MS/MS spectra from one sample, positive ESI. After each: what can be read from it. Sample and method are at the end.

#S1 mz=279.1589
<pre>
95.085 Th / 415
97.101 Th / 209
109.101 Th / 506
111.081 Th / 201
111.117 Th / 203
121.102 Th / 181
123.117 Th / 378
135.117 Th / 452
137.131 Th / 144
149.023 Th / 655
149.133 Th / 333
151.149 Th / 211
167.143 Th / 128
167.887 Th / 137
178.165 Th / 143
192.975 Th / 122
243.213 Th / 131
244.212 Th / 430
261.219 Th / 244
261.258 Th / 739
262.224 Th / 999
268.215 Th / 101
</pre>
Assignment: Fragments: 149.133 C11H17+, 149.023 C8H5O3+, 135.117 C10H15+, 123.117 C9H15+, 109.101 C8H13+, 95.085 C7H11+. Ion C16H23O4+, likely [M+H]+ of C16H22O4; structure open. Likely class: Benzene and substituted derivatives. Estimated probability 0.95. Elutes at 29.0 min.
Possible structures for C16H22O4 [M+H]+ (probability): Dibutyl phthalate, CCCCOC(=O)c1ccccc1C(=O)OCCCC, p=30%; Diisobutyl phthalate, CC(C)COC(=O)c1ccccc1C(=O)OCC(C)C, p=11%; MEHP, CCCCC(CC)COC(=O)c1ccccc1C(=O)O, p=5%; something else, p=54%

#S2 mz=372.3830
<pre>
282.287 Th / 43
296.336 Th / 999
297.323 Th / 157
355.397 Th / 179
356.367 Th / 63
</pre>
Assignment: The ion is C23H50NO2+. This scan alone may not settle the call. Some main peaks are unassigned, so the spectrum may be mixed. Elutes at 29.2 min.

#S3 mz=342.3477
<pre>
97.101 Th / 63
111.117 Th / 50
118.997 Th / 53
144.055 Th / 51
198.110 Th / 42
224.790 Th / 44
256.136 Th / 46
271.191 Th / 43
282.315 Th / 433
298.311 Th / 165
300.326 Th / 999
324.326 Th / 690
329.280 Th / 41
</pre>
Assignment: By mass alone: 111.117 C8H15+, 97.101 C7H13+. No formula scored well. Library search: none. Elutes at 29.6 min.

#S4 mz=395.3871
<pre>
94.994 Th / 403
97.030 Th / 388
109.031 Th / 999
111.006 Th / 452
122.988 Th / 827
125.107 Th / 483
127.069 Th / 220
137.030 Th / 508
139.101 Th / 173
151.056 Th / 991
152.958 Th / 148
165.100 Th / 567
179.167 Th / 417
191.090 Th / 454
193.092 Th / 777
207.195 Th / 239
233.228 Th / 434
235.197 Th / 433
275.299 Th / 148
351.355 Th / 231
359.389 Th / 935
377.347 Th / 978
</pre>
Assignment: The ion is C26H51O2+. This scan alone may not settle the call. Some main peaks are unassigned, so the spectrum may be mixed. Elutes at 29.7 min.

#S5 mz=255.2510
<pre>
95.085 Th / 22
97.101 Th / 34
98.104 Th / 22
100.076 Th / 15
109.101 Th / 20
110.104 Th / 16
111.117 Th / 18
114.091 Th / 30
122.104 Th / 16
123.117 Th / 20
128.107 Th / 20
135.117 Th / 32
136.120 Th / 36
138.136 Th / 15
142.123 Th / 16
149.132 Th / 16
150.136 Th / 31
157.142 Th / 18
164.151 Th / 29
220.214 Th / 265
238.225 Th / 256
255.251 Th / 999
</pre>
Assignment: Neutral losses: NH3 to 238.225, H2O + NH3 to 220.214. The ion is C16H32NO+. What was isolated is the M+1 isotope of that ion. Elutes at 29.8 min.

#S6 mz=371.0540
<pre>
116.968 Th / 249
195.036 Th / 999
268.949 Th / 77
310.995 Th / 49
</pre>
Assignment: Reads as metal adduct ion. Estimated probability 0.78. Elutes at 29.8 min.

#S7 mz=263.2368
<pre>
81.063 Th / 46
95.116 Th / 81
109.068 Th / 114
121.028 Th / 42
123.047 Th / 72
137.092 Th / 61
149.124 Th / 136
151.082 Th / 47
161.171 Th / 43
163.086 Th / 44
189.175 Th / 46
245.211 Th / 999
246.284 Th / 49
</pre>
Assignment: The ion is C18H31O+. This scan alone may not settle the call. Some main peaks are unassigned, so the spectrum may be mixed. Elutes at 29.9 min.

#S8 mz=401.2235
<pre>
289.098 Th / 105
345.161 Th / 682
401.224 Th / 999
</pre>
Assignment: Neutral losses: C4H8 to 345.161. Tentative formulas, best first: C14H33N4O9+, score 0.16. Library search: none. Elutes at 30.0 min.

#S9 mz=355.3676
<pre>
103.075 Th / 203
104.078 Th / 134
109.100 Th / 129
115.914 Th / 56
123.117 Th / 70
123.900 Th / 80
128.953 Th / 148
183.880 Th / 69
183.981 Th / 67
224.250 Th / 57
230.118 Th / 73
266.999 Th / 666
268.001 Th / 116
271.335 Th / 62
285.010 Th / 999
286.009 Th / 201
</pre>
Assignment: Reads as siloxane background ion. Estimated probability 0.95. Elutes at 30.3 min.

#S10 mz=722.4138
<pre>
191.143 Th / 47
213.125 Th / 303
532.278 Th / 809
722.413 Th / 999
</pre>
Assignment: Fragments: 532.278 C29H39N3NaO5+, 213.125 C13H18NaO+, 191.143 C13H19O+. Tentatively Antioxidant TH-1790, Cc1cc(C(C)(C)C)c(O)c(C)c1Cn1c(=O)n(Cc2c(C)cc(C(C)(C)C)c(O)c2C)c(=O)n(Cc2c(C)cc(C(C)(C)C)c(O)c2C)c1=O (C42H57N3O6, [M+Na]+). Likely class: Benzene and substituted derivatives. Estimated probability 0.57. Elutes at 30.4 min.
Possible structures for C42H57N3O6 [M+Na]+ (probability): Antioxidant TH-1790, Cc1cc(C(C)(C)C)c(O)c(C)c1Cn1c(=O)n(Cc2c(C)cc(C(C)(C)C)c(O)c2C)c(=O)n(Cc2c(C)cc(C(C)(C)C)c(O)c2C)c1=O, p=57%; CCc1cc(Cn2c(=O)n(Cc3cc(CC)c(O)c(C(C)(C)C)c3)c(=O)n(Cc3cc(CC)c(O)c(C(C)(C)C)c3)c2=O)cc(C(C)(C)C)c1O, p=4%; CC(C)c1cc(Cn2c(=O)n(Cc3cc(C(C)C)c(O)c(C(C)C)c3)c(=O)n(Cc3cc(C(C)C)c(O)c(C(C)C)c3)c2=O)cc(C(C)C)c1O, p=4%; something else, p=35%

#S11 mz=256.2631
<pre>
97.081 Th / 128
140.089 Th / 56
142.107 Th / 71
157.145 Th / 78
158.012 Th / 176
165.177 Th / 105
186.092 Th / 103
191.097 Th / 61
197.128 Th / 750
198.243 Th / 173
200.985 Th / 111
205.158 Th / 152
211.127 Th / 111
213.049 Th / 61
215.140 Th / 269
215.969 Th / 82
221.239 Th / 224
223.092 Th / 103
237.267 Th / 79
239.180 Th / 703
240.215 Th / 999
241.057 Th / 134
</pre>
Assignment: Best ion formula, uncertain: C16H34NO+. Some main peaks are unassigned, so the spectrum may be mixed. Elutes at 30.6 min.

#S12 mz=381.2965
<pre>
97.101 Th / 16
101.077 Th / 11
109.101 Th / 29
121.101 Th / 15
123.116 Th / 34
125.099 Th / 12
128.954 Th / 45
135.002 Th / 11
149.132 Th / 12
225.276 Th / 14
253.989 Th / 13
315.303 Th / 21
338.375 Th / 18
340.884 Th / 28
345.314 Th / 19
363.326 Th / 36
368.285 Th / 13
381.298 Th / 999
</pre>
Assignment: Best ion formula, uncertain: C21H42NaO4+. This ion alone may not settle the call. Elutes at 30.7 min.

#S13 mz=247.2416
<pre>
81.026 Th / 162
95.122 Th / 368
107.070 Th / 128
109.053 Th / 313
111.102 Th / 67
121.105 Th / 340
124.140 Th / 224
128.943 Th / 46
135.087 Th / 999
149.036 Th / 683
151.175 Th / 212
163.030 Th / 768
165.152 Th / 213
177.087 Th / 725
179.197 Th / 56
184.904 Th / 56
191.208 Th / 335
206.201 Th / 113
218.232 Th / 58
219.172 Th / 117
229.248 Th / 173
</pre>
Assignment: The ion is C18H31+. This scan alone may not settle the call. Some main peaks are unassigned, so the spectrum may be mixed. Elutes at 30.8 min.

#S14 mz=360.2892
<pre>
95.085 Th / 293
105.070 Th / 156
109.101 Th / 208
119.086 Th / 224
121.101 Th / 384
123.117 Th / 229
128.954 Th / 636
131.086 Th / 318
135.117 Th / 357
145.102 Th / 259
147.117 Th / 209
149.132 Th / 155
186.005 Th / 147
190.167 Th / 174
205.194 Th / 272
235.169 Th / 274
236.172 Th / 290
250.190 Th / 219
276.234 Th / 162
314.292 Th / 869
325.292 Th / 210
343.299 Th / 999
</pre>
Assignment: The ion is C23H38NO2+. This scan alone may not settle the call. Elutes at 31.1 min.

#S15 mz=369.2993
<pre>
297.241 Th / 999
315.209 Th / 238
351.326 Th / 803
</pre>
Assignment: Best ion formula, uncertain: C22H41O4+. This scan alone may not settle the call. Some main peaks are unassigned, so the spectrum may be mixed. Elutes at 31.5 min.

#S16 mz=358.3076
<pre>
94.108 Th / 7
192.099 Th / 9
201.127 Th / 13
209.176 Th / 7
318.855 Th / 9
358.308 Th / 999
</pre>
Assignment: The ion is C22H41NNaO+. This ion alone may not settle the call. Elutes at 32.0 min.

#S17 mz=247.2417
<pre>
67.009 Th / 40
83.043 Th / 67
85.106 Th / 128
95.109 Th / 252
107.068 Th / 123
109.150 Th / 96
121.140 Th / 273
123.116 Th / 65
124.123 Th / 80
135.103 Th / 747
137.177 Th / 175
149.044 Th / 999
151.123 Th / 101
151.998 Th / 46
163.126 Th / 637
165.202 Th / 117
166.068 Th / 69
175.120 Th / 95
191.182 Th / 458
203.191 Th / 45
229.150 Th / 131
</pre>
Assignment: The ion is C18H31+. This scan alone may not settle the call. Some main peaks are unassigned, so the spectrum may be mixed. Elutes at 32.2 min.

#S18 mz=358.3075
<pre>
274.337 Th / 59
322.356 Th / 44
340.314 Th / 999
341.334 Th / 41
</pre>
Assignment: The ion is C22H41NNaO+. This ion alone may not settle the call. Some main peaks are unassigned, so the spectrum may be mixed. Elutes at 32.3 min.

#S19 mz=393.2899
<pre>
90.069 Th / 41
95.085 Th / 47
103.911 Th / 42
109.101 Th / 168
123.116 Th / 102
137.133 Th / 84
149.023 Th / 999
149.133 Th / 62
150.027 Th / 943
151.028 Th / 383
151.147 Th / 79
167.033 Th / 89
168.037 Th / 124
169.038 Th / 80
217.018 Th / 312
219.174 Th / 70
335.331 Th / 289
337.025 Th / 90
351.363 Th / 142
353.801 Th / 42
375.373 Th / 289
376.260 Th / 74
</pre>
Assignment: By mass alone: 149.133 C11H17+, 109.101 C8H13+. No formula scored well. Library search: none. Elutes at 32.5 min.

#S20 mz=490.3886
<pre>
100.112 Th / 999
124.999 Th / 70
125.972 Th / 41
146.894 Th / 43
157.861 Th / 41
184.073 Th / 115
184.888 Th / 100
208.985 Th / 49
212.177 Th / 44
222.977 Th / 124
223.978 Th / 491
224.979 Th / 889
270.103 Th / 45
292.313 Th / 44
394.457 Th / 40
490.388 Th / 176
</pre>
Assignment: Best ion formula, uncertain: C30H52NO4+. This scan alone may not settle the call. Elutes at 32.6 min.

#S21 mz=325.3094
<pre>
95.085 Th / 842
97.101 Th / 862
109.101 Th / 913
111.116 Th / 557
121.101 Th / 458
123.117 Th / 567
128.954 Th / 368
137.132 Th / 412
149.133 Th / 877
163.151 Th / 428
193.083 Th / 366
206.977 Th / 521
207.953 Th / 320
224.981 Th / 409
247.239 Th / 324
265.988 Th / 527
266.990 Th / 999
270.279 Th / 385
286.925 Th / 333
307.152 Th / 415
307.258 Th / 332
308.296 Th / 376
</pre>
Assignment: Assigned ions: 149.133 C11H17+, 109.101 C8H13+. Best ion formula, uncertain: C21H41O2+. Elutes at 32.7 min.

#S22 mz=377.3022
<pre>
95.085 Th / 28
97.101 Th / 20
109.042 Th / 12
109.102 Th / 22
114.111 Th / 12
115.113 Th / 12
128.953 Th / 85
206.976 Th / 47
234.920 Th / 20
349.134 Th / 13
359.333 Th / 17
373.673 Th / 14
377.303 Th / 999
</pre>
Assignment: The ion is C22H42NaO3+. This ion alone may not settle the call. Elutes at 33.0 min.

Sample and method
Sample origin: Homo sapiens
MS platform: LTQ Orbitrap Velos
Preparation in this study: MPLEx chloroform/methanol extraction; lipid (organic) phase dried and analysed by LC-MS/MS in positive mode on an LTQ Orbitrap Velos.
Treatment: MERS-CoV delta16 mutant infection
Material: Calu-3 2B4 cells
Method: lipidomics, positive mode
Time: 18 hours
Dataset: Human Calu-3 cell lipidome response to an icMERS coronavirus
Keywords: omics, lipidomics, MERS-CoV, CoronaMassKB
